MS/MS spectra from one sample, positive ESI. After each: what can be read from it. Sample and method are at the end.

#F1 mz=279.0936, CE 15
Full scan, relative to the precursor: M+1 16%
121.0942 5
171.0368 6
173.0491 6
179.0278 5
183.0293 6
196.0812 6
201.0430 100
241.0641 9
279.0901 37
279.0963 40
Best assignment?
Ion formula C18H16OP+; adduct and structure open. Much of the strong signal is not assigned to this ion. tR 11.9 min.

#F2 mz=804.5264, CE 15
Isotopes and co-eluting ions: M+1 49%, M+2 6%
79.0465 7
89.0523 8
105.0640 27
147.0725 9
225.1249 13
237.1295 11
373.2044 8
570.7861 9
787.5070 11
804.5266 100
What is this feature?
Unassigned. tR 11.9 min.

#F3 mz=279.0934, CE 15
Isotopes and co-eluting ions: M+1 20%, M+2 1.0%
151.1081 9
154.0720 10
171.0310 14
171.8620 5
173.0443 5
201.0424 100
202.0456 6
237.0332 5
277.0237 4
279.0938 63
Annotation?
Ion formula C18H16OP+; adduct and structure open. Much of the strong signal is not assigned to this ion. tR 12.1 min.

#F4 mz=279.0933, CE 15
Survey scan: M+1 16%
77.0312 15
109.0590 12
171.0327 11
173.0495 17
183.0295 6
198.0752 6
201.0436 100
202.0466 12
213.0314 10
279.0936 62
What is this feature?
[M+H]+ of C18H15OP; best candidate, uncertain: Triphenylphosphine oxide, O=P(c1ccccc1)(c1ccccc1)c1ccccc1. Estimated probability 0.62. tR 12.3 min.
Ranked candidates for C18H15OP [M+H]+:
62% Triphenylphosphine oxide, O=P(c1ccccc1)(c1ccccc1)c1ccccc1
38% other
Peak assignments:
201.0436: C12H10OP+
279.0936: precursor

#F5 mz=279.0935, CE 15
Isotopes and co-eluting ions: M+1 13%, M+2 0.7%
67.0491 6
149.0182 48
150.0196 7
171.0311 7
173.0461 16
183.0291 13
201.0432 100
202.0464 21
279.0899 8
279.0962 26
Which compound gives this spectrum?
[M+H]+ of C18H15OP; best candidate, uncertain: Triphenylphosphine oxide, O=P(c1ccccc1)(c1ccccc1)c1ccccc1. Likely class: Benzene and substituted derivatives. Estimated probability 0.62. tR 12.1 min.
Ranked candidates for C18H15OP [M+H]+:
62% Triphenylphosphine oxide, O=P(c1ccccc1)(c1ccccc1)c1ccccc1
38% other
Peak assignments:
201.0432: C12H10OP+
279.0899: precursor

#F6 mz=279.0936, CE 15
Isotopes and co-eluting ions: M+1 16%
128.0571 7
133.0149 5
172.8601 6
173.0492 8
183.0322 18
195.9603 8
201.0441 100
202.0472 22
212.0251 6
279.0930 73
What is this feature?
[M+H]+ of C18H15OP; best candidate, uncertain: Triphenylphosphine oxide, O=P(c1ccccc1)(c1ccccc1)c1ccccc1. Likely class: Benzene and substituted derivatives. This scan alone may not settle the call. Estimated probability 0.58. tR 11.9 min.
Ranked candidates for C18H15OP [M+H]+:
58% Triphenylphosphine oxide, O=P(c1ccccc1)(c1ccccc1)c1ccccc1
42% other
Peak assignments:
201.0441: C12H10OP+
279.0930: precursor

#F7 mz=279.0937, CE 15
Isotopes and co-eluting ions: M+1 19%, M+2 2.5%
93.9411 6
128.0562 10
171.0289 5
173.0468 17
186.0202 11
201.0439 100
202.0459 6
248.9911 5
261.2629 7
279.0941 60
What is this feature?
[M+H]+ of C18H15OP; best candidate, uncertain: Triphenylphosphine oxide, O=P(c1ccccc1)(c1ccccc1)c1ccccc1. Likely class: Benzene and substituted derivatives. Estimated probability 0.62. tR 12.3 min.
Ranked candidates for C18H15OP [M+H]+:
62% Triphenylphosphine oxide, O=P(c1ccccc1)(c1ccccc1)c1ccccc1
4% 2-diphenylphosphanylphenol, Oc1ccccc1P(c1ccccc1)c1ccccc1
34% other
Peak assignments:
201.0439: C12H10OP+
279.0941: precursor

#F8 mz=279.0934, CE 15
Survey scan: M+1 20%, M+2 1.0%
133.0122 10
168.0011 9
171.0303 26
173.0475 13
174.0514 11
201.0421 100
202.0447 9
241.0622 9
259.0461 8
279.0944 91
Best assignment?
Ion formula C18H16OP+; adduct and structure open. Much of the strong signal is not assigned to this ion. tR 12.1 min.

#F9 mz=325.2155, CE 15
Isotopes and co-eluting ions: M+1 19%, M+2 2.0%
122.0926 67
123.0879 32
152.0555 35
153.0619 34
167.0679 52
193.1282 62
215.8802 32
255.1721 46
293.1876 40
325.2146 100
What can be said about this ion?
Neutral losses: CH4O to 293.1876. tR 11.9 min.

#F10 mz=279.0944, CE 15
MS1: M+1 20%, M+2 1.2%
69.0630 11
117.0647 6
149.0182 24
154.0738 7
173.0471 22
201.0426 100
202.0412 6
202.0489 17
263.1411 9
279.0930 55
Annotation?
Ion formula C18H16OP+; adduct and structure open. Much of the strong signal is not assigned to this ion. tR 12.1 min.

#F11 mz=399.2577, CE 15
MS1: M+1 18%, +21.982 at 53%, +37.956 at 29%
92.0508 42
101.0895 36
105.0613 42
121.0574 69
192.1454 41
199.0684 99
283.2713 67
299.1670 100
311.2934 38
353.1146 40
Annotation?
Candidate ion formulas, none certain: C19H38ClF2N2O2+, score 0.19. tR 12.0 min.

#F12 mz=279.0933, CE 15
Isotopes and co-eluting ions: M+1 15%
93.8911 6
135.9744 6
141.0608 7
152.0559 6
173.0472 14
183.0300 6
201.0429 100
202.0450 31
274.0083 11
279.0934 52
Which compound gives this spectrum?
Ion formula C18H16OP+; adduct and structure open. Much of the strong signal is not assigned to this ion. tR 12.3 min.

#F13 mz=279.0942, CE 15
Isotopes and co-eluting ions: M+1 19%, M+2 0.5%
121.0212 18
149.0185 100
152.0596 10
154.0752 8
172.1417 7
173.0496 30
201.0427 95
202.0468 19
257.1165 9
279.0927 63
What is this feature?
Tentative composition C18H16OP+. Much of the strong signal is not assigned to this ion. tR 12.2 min.

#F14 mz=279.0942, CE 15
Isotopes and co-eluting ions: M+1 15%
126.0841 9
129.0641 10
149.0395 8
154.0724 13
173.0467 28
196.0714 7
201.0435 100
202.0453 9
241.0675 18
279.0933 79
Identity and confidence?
[M+H]+ of C18H15OP; best candidate, uncertain: Triphenylphosphine oxide, O=P(c1ccccc1)(c1ccccc1)c1ccccc1. Estimated probability 0.62. tR 11.9 min.
Ranked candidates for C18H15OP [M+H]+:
62% Triphenylphosphine oxide, O=P(c1ccccc1)(c1ccccc1)c1ccccc1
38% other
Peak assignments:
201.0435: C12H10OP+
279.0933: precursor

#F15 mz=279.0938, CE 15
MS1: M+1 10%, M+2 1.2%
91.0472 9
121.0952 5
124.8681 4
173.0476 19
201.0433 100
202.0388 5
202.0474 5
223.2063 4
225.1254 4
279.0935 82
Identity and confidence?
[M+H]+ of C18H15OP; best candidate, uncertain: Triphenylphosphine oxide, O=P(c1ccccc1)(c1ccccc1)c1ccccc1. Likely class: Benzene and substituted derivatives. Estimated probability 0.69. tR 12.3 min.
Ranked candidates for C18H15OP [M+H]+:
69% Triphenylphosphine oxide, O=P(c1ccccc1)(c1ccccc1)c1ccccc1
31% other
Peak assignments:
201.0433: C12H10OP+
279.0935: precursor

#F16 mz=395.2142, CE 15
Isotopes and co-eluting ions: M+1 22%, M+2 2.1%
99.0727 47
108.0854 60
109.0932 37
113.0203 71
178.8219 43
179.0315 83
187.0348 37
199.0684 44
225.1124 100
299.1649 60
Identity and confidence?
Unknown. tR 12.0 min.

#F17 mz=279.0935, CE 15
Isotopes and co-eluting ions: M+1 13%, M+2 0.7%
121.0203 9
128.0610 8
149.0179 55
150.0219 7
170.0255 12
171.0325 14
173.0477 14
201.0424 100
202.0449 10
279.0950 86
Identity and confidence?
Ion formula C18H16OP+; adduct and structure open. Much of the strong signal is not assigned to this ion. tR 12.2 min.

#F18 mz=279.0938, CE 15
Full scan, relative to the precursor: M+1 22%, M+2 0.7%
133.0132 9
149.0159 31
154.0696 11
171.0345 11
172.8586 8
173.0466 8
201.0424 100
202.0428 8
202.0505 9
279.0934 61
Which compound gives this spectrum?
Ion formula C18H16OP+; adduct and structure open. Much of the strong signal is not assigned to this ion. tR 12.2 min.

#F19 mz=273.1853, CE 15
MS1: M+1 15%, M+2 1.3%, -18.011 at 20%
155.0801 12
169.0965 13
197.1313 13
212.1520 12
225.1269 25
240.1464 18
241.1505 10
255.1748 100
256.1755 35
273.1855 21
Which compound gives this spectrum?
[M+H]+ of C18H24O2; best candidate, uncertain: Galaxolidone, CC1COC(=O)c2cc3c(cc21)C(C)(C)C(C)C3(C)C. Estimated probability 0.54. tR 12.2 min.
Ranked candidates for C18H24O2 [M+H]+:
54% Galaxolidone, CC1COC(=O)c2cc3c(cc21)C(C)(C)C(C)C3(C)C
46% other
Peak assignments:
197.1313: C15H17+
225.1269: C16H17O+
255.1748: C18H23O+
273.1855: precursor

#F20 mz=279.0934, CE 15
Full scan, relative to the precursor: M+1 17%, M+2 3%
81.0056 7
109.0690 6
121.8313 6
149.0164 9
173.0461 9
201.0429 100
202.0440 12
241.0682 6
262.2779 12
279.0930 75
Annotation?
Tentative composition C18H16OP+. Much of the strong signal is not assigned to this ion. tR 12.3 min.

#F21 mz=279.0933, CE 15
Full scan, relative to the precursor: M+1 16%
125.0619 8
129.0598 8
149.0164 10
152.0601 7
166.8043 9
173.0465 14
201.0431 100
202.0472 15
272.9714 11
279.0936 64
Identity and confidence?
Ion formula C18H16OP+; adduct and structure open. Much of the strong signal is not assigned to this ion. tR 12.3 min.

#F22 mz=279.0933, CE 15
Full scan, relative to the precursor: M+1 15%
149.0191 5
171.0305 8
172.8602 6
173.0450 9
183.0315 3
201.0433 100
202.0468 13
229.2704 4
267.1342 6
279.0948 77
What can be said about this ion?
Likely formula C18H15OP ([M+H]+, ion C18H16OP+). Likely class: Benzene and substituted derivatives. This scan alone may not settle the call. Estimated probability 0.93. tR 12.3 min.
Ranked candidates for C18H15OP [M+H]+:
10% Triphenylphosphine oxide, O=P(c1ccccc1)(c1ccccc1)c1ccccc1
90% other
Peak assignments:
201.0433: C12H10OP+
279.0948: precursor

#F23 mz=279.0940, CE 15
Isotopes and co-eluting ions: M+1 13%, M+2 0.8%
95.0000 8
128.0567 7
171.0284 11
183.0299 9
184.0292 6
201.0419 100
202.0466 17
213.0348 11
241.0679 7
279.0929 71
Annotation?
Ion formula C18H16OP+; adduct and structure open. This scan alone may not settle the call. Much of the strong signal is not assigned to this ion. tR 11.8 min.

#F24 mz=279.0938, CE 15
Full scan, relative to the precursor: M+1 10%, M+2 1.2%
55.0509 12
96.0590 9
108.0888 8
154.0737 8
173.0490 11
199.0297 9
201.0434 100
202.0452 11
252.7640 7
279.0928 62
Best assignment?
[M+H]+ of C18H15OP; best candidate, uncertain: Triphenylphosphine oxide, O=P(c1ccccc1)(c1ccccc1)c1ccccc1. Likely class: Benzene and substituted derivatives. Estimated probability 0.62. tR 12.3 min.
Ranked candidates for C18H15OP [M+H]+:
62% Triphenylphosphine oxide, O=P(c1ccccc1)(c1ccccc1)c1ccccc1
38% other
Peak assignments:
199.0297: C12H8OP+
201.0434: C12H10OP+
279.0928: precursor

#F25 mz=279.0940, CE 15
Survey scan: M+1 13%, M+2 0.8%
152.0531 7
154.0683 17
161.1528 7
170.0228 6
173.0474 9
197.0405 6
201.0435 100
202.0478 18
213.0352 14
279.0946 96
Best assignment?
[M+H]+ of C18H15OP; best candidate, uncertain: Triphenylphosphine oxide, O=P(c1ccccc1)(c1ccccc1)c1ccccc1. Likely class: Benzene and substituted derivatives. Estimated probability 0.62. tR 11.9 min.
Ranked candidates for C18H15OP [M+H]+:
62% Triphenylphosphine oxide, O=P(c1ccccc1)(c1ccccc1)c1ccccc1
38% other
Peak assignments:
201.0435: C12H10OP+
279.0946: precursor

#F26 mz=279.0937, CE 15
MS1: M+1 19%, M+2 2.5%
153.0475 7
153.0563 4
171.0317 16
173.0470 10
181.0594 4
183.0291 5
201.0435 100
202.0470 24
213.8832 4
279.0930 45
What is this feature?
[M+H]+ of C18H15OP, probably Triphenylphosphine oxide, O=P(c1ccccc1)(c1ccccc1)c1ccccc1. Likely class: Benzene and substituted derivatives. Estimated probability 0.71. tR 12.4 min.
Ranked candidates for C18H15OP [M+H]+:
71% Triphenylphosphine oxide, O=P(c1ccccc1)(c1ccccc1)c1ccccc1
29% other
Peak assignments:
153.0475: C8H10OP+
201.0435: C12H10OP+ (piece *P(=O)(c1ccccc1)c1ccccc1)
279.0930: precursor

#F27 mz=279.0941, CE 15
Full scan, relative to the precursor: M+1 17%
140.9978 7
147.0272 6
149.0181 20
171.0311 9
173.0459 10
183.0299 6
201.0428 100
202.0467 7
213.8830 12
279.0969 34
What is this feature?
Ion formula C18H16OP+; adduct and structure open. Much of the strong signal is not assigned to this ion. tR 12.3 min.

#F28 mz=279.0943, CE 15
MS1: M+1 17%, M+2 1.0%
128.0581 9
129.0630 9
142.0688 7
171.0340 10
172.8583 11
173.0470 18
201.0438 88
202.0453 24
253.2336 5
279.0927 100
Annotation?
[M+H]+ of C18H15OP; best candidate, uncertain: Triphenylphosphine oxide, O=P(c1ccccc1)(c1ccccc1)c1ccccc1. This scan alone may not settle the call. Estimated probability 0.57. tR 12.4 min.
Ranked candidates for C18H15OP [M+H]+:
57% Triphenylphosphine oxide, O=P(c1ccccc1)(c1ccccc1)c1ccccc1
43% other
Peak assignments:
201.0438: C12H10OP+
279.0927: precursor

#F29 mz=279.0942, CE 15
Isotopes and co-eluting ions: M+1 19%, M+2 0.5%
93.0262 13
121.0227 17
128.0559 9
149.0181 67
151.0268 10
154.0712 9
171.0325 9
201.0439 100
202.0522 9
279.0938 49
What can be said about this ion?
[M+H]+ of C18H15OP; best candidate, uncertain: Triphenylphosphine oxide, O=P(c1ccccc1)(c1ccccc1)c1ccccc1. tR 12.2 min.

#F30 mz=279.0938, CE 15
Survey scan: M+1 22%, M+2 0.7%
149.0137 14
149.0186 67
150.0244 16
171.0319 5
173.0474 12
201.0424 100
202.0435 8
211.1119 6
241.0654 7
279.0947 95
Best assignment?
Tentative composition C18H16OP+. Much of the strong signal is not assigned to this ion. tR 12.2 min.

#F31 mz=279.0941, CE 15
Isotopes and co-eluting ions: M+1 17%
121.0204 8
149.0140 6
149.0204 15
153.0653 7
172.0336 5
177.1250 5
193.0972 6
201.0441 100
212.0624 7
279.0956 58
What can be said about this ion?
[M+H]+ of C18H15OP; best candidate, uncertain: Triphenylphosphine oxide, O=P(c1ccccc1)(c1ccccc1)c1ccccc1. Likely class: Benzene and substituted derivatives. Estimated probability 0.62. tR 12.3 min.
Ranked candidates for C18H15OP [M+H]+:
62% Triphenylphosphine oxide, O=P(c1ccccc1)(c1ccccc1)c1ccccc1
38% other
Peak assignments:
149.0140: C8H6OP+
201.0441: C12H10OP+

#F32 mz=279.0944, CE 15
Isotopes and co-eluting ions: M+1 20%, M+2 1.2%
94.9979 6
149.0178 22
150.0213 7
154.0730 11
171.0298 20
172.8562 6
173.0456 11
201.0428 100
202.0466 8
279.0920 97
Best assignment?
Ion formula C18H16OP+; adduct and structure open. This scan alone may not settle the call. Much of the strong signal is not assigned to this ion. tR 12.1 min.

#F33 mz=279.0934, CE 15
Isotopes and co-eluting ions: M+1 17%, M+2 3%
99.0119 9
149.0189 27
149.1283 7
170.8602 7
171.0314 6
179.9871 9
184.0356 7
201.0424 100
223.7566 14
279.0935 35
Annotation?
Ion formula C18H16OP+; adduct and structure open. Much of the strong signal is not assigned to this ion. tR 12.3 min.

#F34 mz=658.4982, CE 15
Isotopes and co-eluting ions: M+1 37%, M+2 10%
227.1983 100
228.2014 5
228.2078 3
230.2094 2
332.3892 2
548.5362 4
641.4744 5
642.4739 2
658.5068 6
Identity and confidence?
Candidate ion formulas, none certain: C37H72NO6S+, score 0.11. tR 12.3 min.

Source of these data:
MS platform: Waters SYNAPT G2-S
